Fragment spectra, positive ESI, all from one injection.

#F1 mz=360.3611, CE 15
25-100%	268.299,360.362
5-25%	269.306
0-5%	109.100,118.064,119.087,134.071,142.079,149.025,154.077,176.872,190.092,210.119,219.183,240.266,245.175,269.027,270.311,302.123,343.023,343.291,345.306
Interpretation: Tentatively Cetalkonium, CCCCCCCCCCCCCCCC[N+](C)(C)Cc1ccccc1 or a related isomer (C25H46N, [M]+). Class: Benzene and substituted derivatives. Elutes at 3.7 min.
Peak formulas, by exact mass: 360.362 = C25H46N+ precursor; 268.299 = C18H38N+ (loss of C7H8); 109.100 = C8H13+
Candidates for C25H46N [M]+, with the chance of each: Cetalkonium, CCCCCCCCCCCCCCCC[N+](C)(C)Cc1ccccc1: 62%; other: 38%

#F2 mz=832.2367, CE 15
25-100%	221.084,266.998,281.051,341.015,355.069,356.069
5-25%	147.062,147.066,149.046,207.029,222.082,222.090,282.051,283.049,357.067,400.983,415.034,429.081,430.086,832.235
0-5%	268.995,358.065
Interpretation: Fragments with one fitting formula: 149.046 C6H5N4O+, 147.066 C7H7N4+. Elutes at 3.8 min.

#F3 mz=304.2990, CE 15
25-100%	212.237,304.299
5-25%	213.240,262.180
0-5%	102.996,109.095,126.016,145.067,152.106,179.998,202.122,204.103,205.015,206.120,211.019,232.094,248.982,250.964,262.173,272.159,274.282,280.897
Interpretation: Tentatively Benzododecinium, CCCCCCCCCCCC[N+](C)(C)Cc1ccccc1 or a related isomer (C21H38N, [M]+). Class: Benzene and substituted derivatives. Elutes at 3.9 min.
Peak formulas, by exact mass: 304.299 = C21H38N+ precursor; 212.237 = C14H30N+ (loss of C7H8)
Candidates for C21H38N [M]+, with the chance of each: Benzododecinium, CCCCCCCCCCCC[N+](C)(C)Cc1ccccc1: 56%; other: 44%

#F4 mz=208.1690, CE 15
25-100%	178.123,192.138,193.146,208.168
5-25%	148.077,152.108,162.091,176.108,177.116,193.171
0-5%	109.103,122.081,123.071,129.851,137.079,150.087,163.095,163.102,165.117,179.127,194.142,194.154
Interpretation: Likely formula C13H21NO ([M+H]+, ion C13H22NO+). A better scan would help confirm this. Elutes at 3.9 min.
Peak formulas, by exact mass: 208.168 = C13H22NO+ precursor; 193.146 = C12H19NO+•; 192.138 = C12H18NO+ (loss of CH4); 178.123 = C11H16NO+ (loss of C2H6)

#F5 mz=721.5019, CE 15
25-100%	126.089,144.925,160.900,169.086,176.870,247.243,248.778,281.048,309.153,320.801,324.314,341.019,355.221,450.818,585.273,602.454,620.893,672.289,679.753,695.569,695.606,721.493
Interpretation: Fragments with one fitting formula: 169.086 C9H13O3+. Elutes at 3.9 min.

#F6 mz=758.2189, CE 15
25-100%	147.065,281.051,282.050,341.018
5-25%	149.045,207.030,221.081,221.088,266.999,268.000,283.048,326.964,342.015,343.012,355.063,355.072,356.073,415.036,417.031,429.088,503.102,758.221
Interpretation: Fragments with one fitting formula: 149.045 C6H5N4O+, 147.065 C6H11O4+. Elutes at 3.9 min.

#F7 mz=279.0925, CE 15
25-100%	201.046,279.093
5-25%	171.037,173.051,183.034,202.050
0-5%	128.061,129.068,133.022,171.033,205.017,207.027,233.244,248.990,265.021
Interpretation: [M+H]+ of C18H15OP; best candidate, uncertain: Triphenylphosphine oxide, O=P(c1ccccc1)(c1ccccc1)c1ccccc1. Class: Benzene and substituted derivatives. A better scan would help confirm this. Elutes at 4.0 min.
Peak formulas, by exact mass: 279.093 = C18H16OP+ precursor; 201.046 = C12H10OP+ (loss of C6H6)
Candidates for C18H15OP [M+H]+, with the chance of each: Triphenylphosphine oxide, O=P(c1ccccc1)(c1ccccc1)c1ccccc1: 54%; other: 46%

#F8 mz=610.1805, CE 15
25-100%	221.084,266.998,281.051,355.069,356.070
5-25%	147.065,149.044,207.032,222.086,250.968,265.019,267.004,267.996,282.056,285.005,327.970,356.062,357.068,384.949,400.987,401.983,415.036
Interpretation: Fragments with one fitting formula: 149.044 C5H9O5+, 147.065 C6H11O4+. Elutes at 4.0 min.

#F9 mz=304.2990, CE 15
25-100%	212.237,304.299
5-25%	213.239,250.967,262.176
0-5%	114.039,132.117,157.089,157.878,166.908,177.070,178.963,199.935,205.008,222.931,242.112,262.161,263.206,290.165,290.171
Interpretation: Tentatively Benzododecinium, CCCCCCCCCCCC[N+](C)(C)Cc1ccccc1 or a related isomer (C21H38N, [M]+). Class: Benzene and substituted derivatives. A better scan would help confirm this. Elutes at 4.1 min.
Peak formulas, by exact mass: 304.299 = C21H38N+ precursor; 212.237 = C14H30N+ (loss of C7H8)
Candidates for C21H38N [M]+, with the chance of each: Benzododecinium, CCCCCCCCCCCC[N+](C)(C)Cc1ccccc1: 52%; other: 48%

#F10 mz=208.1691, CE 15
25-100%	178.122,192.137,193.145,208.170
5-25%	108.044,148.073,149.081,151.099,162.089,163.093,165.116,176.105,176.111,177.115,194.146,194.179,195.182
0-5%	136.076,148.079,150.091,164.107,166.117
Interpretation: Best ion formula, uncertain: C13H22NO+. A better scan would help confirm this. Elutes at 4.2 min.

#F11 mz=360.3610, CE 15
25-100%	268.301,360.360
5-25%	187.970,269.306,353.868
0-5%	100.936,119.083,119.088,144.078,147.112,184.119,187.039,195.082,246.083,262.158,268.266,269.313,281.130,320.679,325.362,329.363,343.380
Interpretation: The ion is C25H46N+. A better scan would help confirm this. Elutes at 4.2 min.

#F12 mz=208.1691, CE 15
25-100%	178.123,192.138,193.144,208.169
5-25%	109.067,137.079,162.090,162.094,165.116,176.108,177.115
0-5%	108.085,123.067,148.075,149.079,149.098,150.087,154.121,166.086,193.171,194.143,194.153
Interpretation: Likely formula C13H21NO ([M+H]+, ion C13H22NO+). A better scan would help confirm this. Elutes at 4.4 min.
Peak formulas, by exact mass: 208.169 = C13H22NO+ precursor; 192.138 = C12H18NO+ (loss of CH4); 178.123 = C11H16NO+ (loss of C2H6)

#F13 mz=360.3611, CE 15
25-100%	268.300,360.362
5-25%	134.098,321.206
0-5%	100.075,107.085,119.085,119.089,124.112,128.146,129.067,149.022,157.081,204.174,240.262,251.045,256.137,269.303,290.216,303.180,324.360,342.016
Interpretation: Tentatively Cetalkonium, CCCCCCCCCCCCCCCC[N+](C)(C)Cc1ccccc1 or a related isomer (C25H46N, [M]+). Class: Benzene and substituted derivatives. Elutes at 4.5 min.
Peak formulas, by exact mass: 360.362 = C25H46N+ precursor; 268.300 = C18H38N+ (loss of C7H8); 119.085 = C9H11+
Candidates for C25H46N [M]+, with the chance of each: Cetalkonium, CCCCCCCCCCCCCCCC[N+](C)(C)Cc1ccccc1: 62%; benzyl-diethyl-tetradecylazanium, CCCCCCCCCCCCCC[N+](CC)(CC)Cc1ccccc1: 3%; other: 35%

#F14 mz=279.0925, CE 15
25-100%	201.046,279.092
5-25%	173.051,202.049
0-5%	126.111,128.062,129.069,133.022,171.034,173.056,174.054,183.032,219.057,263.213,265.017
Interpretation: [M+H]+ of C18H15OP; best candidate, uncertain: Triphenylphosphine oxide, O=P(c1ccccc1)(c1ccccc1)c1ccccc1. Class: Benzene and substituted derivatives. A better scan would help confirm this. Elutes at 4.5 min.
Peak formulas, by exact mass: 279.092 = C18H16OP+ precursor; 201.046 = C12H10OP+ (loss of C6H6)
Candidates for C18H15OP [M+H]+, with the chance of each: Triphenylphosphine oxide, O=P(c1ccccc1)(c1ccccc1)c1ccccc1: 69%; other: 31%

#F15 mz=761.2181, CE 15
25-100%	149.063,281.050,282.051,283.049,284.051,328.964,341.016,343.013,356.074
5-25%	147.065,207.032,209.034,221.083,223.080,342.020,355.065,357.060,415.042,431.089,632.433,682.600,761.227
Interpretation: Fragments with one fitting formula: 147.065 C6H11O4+. The spectrum may be mixed. Elutes at 4.6 min.

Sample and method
MS platform: Waters SYNAPT G2-S
